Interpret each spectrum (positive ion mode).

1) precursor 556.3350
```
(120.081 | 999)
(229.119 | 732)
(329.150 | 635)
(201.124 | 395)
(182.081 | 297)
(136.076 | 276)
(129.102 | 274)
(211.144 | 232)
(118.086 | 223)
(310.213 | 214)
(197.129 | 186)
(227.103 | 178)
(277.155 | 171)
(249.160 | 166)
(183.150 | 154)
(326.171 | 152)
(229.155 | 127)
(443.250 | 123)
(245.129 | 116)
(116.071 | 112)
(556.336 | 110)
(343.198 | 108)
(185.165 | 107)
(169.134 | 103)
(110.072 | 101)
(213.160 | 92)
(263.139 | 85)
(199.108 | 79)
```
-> Low-mass fragments fit 169.134 C9H17N2O+, 136.076 C8H10NO+, 118.086 C5H12NO2+, 116.071 C5H10NO2+, 110.072 C5H8N3+. Candidate ion formulas, none certain: C26H46N5O8+ (score 0.18, explains 92%). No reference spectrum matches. Observed at 171 s.

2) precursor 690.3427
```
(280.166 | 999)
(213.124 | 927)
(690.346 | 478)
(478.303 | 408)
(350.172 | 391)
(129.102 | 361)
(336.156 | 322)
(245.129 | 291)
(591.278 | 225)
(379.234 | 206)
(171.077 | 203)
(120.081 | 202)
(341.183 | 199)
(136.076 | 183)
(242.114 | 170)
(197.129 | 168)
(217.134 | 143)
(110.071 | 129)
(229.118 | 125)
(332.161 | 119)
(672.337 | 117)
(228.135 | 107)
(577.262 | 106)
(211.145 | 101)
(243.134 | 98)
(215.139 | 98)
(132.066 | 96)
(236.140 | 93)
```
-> Low-mass fragments fit 171.077 C7H11N2O3+, 136.076 C8H10NO+, 132.066 C5H10NO3+, 110.071 C5H8N3+. Formula: undetermined. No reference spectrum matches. Observed at 160 s.

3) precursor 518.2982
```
(240.134 | 999) = C11H18N3O3+
(325.224 | 607) = C16H29N4O3+
(157.134 | 605) = C8H17N2O+
(316.130 | 591) = C16H18N3O4+
(169.097 | 559) = C8H13N2O2+
(185.129 | 488) = C9H17N2O2+
(282.182 | 277) = C14H24N3O3+
(141.102 | 260) = C7H13N2O+
(353.219 | 242) = C17H29N4O4+
(129.102 | 153)
(130.065 | 151) = C9H8N+
(120.081 | 134)
(279.170 | 124) = C15H23N2O3+
(518.300 | 122) = C26H40N5O6+ (precursor)
(205.097 | 107) = C11H13N2O2+
(270.124 | 107) = C15H16N3O2+
(447.260 | 93) = C23H35N4O5+
(245.129 | 88) = C14H17N2O2+
(188.071 | 85) = C11H10NO2+
(317.133 | 82)
(222.124 | 72) = C11H16N3O2+
(166.086 | 72) = C9H12NO2+
(298.119 | 67) = C16H16N3O3+
(257.128 | 65) = C15H17N2O2+
(241.138 | 65)
(314.171 | 62) = C14H24N3O5+
(116.071 | 61) = C5H10NO2+
(316.166 | 59) = C17H22N3O3+
```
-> Ion C26H40N5O6+, likely [M+H]+ of C26H39N5O6; structure open. Confidence 0.79. Observed at 187 s.

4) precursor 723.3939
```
(215.139 | 999) = C10H19N2O3+
(187.144 | 882) = C9H19N2O2+
(443.250 | 426)
(411.224 | 312)
(229.119 | 217) = C10H17N2O4+
(187.108 | 187) = C8H15N2O3+
(281.150 | 161) = C14H21N2O4+
(298.140 | 127) = C13H20N3O5+
(215.103 | 118)
(328.187 | 116) = C15H26N3O5+
(316.151 | 78) = C13H22N3O6+
(129.102 | 70)
(197.129 | 67) = C10H17N2O2+
(328.224 | 64) = C16H30N3O4+
(182.081 | 63) = C9H12NO3+
(110.071 | 63) = C5H8N3+
(429.235 | 62) = C19H33N4O7+
(120.081 | 60)
(216.143 | 54)
(269.187 | 53) = C14H25N2O3+
(425.241 | 52) = C20H33N4O6+
(188.147 | 52)
(342.203 | 47) = C16H28N3O5+
(169.134 | 46) = C9H17N2O+
(227.176 | 41) = C12H23N2O2+
(136.076 | 40)
(300.192 | 39)
(155.082 | 39)
```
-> Tentative composition C34H55N6O11+. Confidence 0.57. Observed at 193 s.

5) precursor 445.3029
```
(197.129 | 999) = C10H17N2O2+
(231.171 | 970) = C11H23N2O3+
(243.134 | 849) = C11H19N2O4+
(187.144 | 603) = C9H19N2O2+
(215.139 | 598) = C10H19N2O3+
(157.134 | 548) = C8H17N2O+
(185.129 | 485) = C9H17N2O2+
(296.197 | 459) = C15H26N3O3+
(201.124 | 434) = C9H17N2O3+
(129.102 | 345)
(132.102 | 324) = C6H14NO2+
(173.129 | 278) = C8H17N2O2+
(120.081 | 233)
(173.093 | 200) = C7H13N2O3+
(233.150 | 172) = C10H21N2O4+
(142.123 | 162) = C8H16NO+
(258.124 | 162)
(185.165 | 161) = C10H21N2O+
(251.176 | 144) = C14H23N2O2+
(116.071 | 126) = C5H10NO2+
(166.087 | 107) = C9H12NO2+
(242.150 | 105) = C11H20N3O3+
(183.113 | 104) = C9H15N2O2+
(158.118 | 104) = C8H16NO2+
(110.072 | 102) = C5H8N3+
(232.174 | 100)
(136.076 | 98) = C8H10NO+
(155.118 | 95) = C8H15N2O+
```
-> Tentative composition C21H41N4O6+. Confidence 0.54. Observed at 175 s.

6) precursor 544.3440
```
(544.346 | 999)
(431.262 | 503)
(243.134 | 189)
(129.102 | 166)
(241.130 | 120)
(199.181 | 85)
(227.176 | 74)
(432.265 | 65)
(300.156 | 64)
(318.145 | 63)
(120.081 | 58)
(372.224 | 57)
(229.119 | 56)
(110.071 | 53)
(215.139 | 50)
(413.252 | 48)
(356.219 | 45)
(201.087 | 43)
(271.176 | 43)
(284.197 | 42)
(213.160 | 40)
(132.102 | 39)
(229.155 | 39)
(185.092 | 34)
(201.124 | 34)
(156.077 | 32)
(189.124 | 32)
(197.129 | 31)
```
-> Low-mass fragments fit 156.077 C6H10N3O2+, 132.102 C6H14NO2+, 110.071 C5H8N3+. Formula: undetermined. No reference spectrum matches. Observed at 179 s.

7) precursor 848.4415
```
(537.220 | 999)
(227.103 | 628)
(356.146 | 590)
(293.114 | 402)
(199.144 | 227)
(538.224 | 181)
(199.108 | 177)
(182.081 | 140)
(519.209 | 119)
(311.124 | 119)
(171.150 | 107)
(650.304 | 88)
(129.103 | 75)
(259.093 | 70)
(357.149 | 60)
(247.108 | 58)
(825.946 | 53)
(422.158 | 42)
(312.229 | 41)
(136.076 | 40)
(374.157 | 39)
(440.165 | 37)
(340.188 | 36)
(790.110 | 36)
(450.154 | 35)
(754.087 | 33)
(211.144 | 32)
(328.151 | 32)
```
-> Low-mass fragments fit 171.150 C9H19N2O+. Formula: undetermined. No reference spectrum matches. Observed at 178 s.

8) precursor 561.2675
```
(229.155 | 999) = C11H21N2O3+
(206.118 | 812) = C12H16NO2+
(316.130 | 644) = C16H18N3O4+
(228.135 | 621) = C10H18N3O3+
(200.140 | 577) = C9H18N3O2+
(129.102 | 537)
(357.177 | 344) = C15H25N4O6+
(305.186 | 336) = C17H25N2O3+
(362.197 | 322)
(263.139 | 289) = C14H19N2O3+
(361.196 | 258)
(211.108 | 250) = C10H15N2O3+
(130.065 | 202) = C9H8N+
(120.081 | 197)
(201.123 | 185) = C9H17N2O3+
(136.076 | 176) = C8H10NO+
(116.071 | 174) = C5H10NO2+
(298.176 | 172) = C14H24N3O4+
(102.055 | 163) = C4H8NO2+
(183.113 | 161) = C9H15N2O2+
(264.143 | 159)
(298.140 | 150) = C13H20N3O5+
(183.149 | 144) = C10H19N2O+
(205.097 | 131) = C11H13N2O2+
(360.193 | 131) = C19H26N3O4+
(197.128 | 127) = C10H17N2O2+
(188.071 | 125) = C11H10NO2+
(229.119 | 124) = C10H17N2O4+
```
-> Tentative composition C26H37N6O8+. Confidence 0.54. Observed at 190 s.

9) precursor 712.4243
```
(355.234 | 999)
(245.113 | 458) = C10H17N2O5+
(101.071 | 215) = C4H9N2O+
(227.176 | 208) = C12H23N2O2+
(242.150 | 196) = C11H20N3O3+
(199.181 | 178) = C11H23N2O+
(356.238 | 120)
(358.198 | 92)
(468.319 | 89)
(214.155 | 82) = C10H20N3O2+
(383.229 | 69)
(440.324 | 37)
(224.139 | 32)
(270.145 | 30)
(197.129 | 29)
(337.224 | 28)
(246.117 | 26)
(129.102 | 23)
(410.241 | 22)
(468.246 | 21)
(211.144 | 21)
(469.321 | 20)
```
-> Tentative composition C33H58N7O10+. Confidence 0.78. Observed at 184 s.
Chance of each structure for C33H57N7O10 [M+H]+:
CC(C)CC(NC(=O)C1CCCN1C(=O)C(CCC(=O)O)NC(=O)C(CC(C)C)NC(=O)C(CC(C)C)NC(=O)C(N)CCC(N)=O)C(=O)O (in silico), p=0.10
something else, p=0.90

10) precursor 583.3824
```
(355.234 | 999) = C17H31N4O4+
(327.239 | 544) = C16H31N4O3+
(242.150 | 506) = C11H20N3O3+
(242.081 | 375) = C14H12NO3+
(199.181 | 230) = C11H23N2O+
(229.155 | 218) = C11H21N2O3+
(284.197 | 214) = C14H26N3O3+
(227.176 | 191) = C12H23N2O2+
(440.324 | 168) = C22H42N5O4+
(116.071 | 157) = C5H10NO2+
(129.102 | 139)
(310.213 | 109) = C16H28N3O3+
(468.318 | 105) = C23H42N5O5+
(356.237 | 95)
(423.297 | 95) = C22H39N4O4+
(197.129 | 80) = C10H17N2O2+
(120.081 | 73)
(328.243 | 64)
(295.238 | 56) = C17H31N2O2+
(454.193 | 54)
(243.085 | 48)
(110.071 | 47) = C5H8N3+
(339.167 | 42) = C15H23N4O5+
(211.144 | 40)
(324.228 | 39)
(136.076 | 37)
(253.191 | 34)
(321.155 | 32)
```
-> Ion C28H51N6O7+, likely [M+H]+ of C28H50N6O7; structure open. Confidence 0.81. Observed at 187 s.
Chance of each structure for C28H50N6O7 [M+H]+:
CC(C)CC(NC(=O)C(N)C(C)C)C(=O)NC(C)C(=O)NC(C)C(=O)NC(CC(C)C)C(=O)N1CCCC1C(=O)O, p=0.37
something else, p=0.63

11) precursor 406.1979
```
(132.102 | 999) = C6H14NO2+
(247.108 | 804) = C13H15N2O3+
(136.076 | 339) = C8H10NO+
(129.102 | 307)
(120.081 | 280)
(166.086 | 175) = C9H12NO2+
(245.150 | 162) = C11H21N2O4+
(116.071 | 162) = C5H10NO2+
(110.071 | 119) = C5H8N3+
(169.086 | 85) = C9H13O3+
(236.049 | 75)
(156.077 | 72) = C6H10N3O2+
(231.113 | 70) = C13H15N2O2+
(143.118 | 69) = C7H15N2O+
(279.171 | 68) = C15H23N2O3+
(263.140 | 66) = C14H19N2O3+
(202.086 | 62) = C12H12NO2+
(197.129 | 59) = C10H17N2O2+
(130.065 | 52) = C9H8N+
(148.061 | 51) = C5H10NO4+
(323.197 | 50) = C17H27N2O4+
(102.055 | 49) = C4H8NO2+
(178.086 | 48) = C10H12NO2+
(130.086 | 47) = C6H12NO2+
(248.112 | 46)
(188.071 | 45) = C11H10NO2+
(325.036 | 44)
(157.134 | 44) = C8H17N2O+
```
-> Tentative composition C20H28N3O6+. Confidence 0.57. Observed at 184 s.

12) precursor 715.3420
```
(715.341 | 999) = C33H47N8O10+ (precursor)
(129.102 | 558)
(127.087 | 483) = C6H11N2O+
(561.268 | 475) = C26H37N6O8+
(433.208 | 472)
(155.082 | 447) = C7H11N2O2+
(391.199 | 399)
(616.274 | 365) = C28H38N7O9+
(227.103 | 321) = C10H15N2O4+
(301.188 | 318)
(159.092 | 303) = C10H11N2+
(171.077 | 289) = C7H11N2O3+
(412.234 | 240)
(493.242 | 232) = C22H33N6O7+
(336.156 | 214)
(228.135 | 203) = C10H18N3O3+
(658.319 | 200) = C31H44N7O9+
(110.071 | 198) = C5H8N3+
(197.129 | 197) = C10H17N2O2+
(341.161 | 196)
(469.220 | 196)
(169.097 | 183) = C8H13N2O2+
(440.229 | 173)
(226.155 | 172) = C11H20N3O2+
(258.108 | 171) = C10H16N3O5+
(550.261 | 171) = C24H36N7O8+
(325.150 | 160)
(132.066 | 158) = C5H10NO3+
```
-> Ion C33H47N8O10+, likely [M+H]+ of C33H46N8O10; structure open. This scan alone may not settle the call. Confidence 0.87. Observed at 152 s.

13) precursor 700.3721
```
(401.186 | 999)
(247.111 | 885)
(304.133 | 249)
(402.190 | 122)
(155.082 | 95) = C7H11N2O2+
(129.102 | 75)
(229.155 | 73) = C11H21N2O3+
(248.115 | 51)
(500.253 | 51) = C22H38N5O6S+
(252.135 | 44) = C12H18N3O3+
(282.182 | 36)
(197.129 | 34)
(120.081 | 32)
(341.220 | 32)
(183.150 | 30)
(136.076 | 26)
(211.144 | 24)
(183.113 | 24)
(227.103 | 24)
(270.145 | 22)
(110.071 | 21)
(127.087 | 21)
```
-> Ion C31H54N7O9S+, likely [M+H]+ of C31H53N7O9S; structure open. Confidence 0.71. Observed at 180 s.
Chance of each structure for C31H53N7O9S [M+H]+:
CSCCC(NC(=O)C1CCCN1C(=O)CNC(=O)C1CCCN1C(=O)C(NC(=O)C(NC(=O)C(N)C(C)C)C(C)O)C(C)C)C(=O)O (in silico), p=0.16
something else, p=0.84

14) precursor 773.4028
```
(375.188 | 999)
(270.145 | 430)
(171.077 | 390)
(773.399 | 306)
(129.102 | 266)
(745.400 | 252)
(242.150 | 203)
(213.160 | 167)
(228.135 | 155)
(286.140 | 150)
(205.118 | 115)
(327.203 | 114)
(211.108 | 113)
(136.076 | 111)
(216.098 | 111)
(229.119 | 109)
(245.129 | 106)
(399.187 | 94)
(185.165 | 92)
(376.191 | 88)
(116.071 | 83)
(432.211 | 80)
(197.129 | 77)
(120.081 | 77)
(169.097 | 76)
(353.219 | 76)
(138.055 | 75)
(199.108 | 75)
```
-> Low-mass fragments fit 171.077 C7H11N2O3+, 169.097 C8H13N2O2+, 138.055 C7H8NO2+, 136.076 C8H10NO+, 116.071 C5H10NO2+. Formula: undetermined. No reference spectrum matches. Observed at 160 s.

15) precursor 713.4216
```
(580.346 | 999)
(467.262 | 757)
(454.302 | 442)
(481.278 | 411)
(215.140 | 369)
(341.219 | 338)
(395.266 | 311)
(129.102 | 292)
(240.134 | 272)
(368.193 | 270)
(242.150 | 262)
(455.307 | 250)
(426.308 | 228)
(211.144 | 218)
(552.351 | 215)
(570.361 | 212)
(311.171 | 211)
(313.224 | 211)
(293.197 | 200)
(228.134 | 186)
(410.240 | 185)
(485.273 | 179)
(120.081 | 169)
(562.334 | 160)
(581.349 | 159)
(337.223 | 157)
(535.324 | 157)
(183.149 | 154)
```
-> Formula: undetermined. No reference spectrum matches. Observed at 174 s.

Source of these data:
Organism: Bacillus sp. BC15
Instrument: Q Exactive
Sample: method: C18 reverse phase, positive mode, Q Exactive; extract: methanol-water (1:1); strain: Bacillus sp. BC15; material: culture supernatant; medium: R2A
Study: Populus trees 153 microbial isolates
MassIVE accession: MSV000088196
